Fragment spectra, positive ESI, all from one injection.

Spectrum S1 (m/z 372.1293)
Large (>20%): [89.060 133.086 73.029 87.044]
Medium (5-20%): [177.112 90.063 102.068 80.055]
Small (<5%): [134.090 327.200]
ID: Tentative composition C16H22NO9+. Retention time: 136 s.
Peak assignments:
73.029 = C3H5O2+
87.044 = C4H7O2+
89.060 = C4H9O2+
133.086 = C6H13O3+
177.112 = C8H17O4+

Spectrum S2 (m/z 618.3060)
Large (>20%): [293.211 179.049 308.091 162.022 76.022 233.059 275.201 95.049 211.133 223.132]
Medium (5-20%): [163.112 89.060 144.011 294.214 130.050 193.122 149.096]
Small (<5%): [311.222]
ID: C28H48N3O10S+; most likely C28H47N3O10S as [M+H]+. No structure assigned. Likely class: Carboxylic acids and derivatives. Retention time: 163 s.
Peak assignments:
76.022 = C2H6NS+
89.060 = C4H9O2+
95.049 = C6H7O+
130.050 = C5H8NO3+
144.011 = C5H6NO2S+
149.096 = C10H13O+
162.022 = C5H8NO3S+
163.112 = C11H15O+
193.122 = C12H17O2+
211.133 = C12H19O3+
223.132 = C13H19O3+
275.201 = C18H27O2+
293.211 = C18H29O3+
311.222 = C18H31O4+

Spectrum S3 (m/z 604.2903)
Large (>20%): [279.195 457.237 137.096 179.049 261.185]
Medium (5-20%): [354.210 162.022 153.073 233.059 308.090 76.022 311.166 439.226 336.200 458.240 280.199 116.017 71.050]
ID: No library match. No formula scored well. Low-mass fragments fit 137.096 C9H13O+, 71.050 C4H7O+. Retention time: 169 s.

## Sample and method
Source given for the study: environmental samples
Acquired on: Q Exactive
Preparation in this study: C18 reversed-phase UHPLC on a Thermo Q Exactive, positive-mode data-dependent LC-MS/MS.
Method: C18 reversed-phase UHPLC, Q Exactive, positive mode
Dataset: EMP 500 Metabolomics
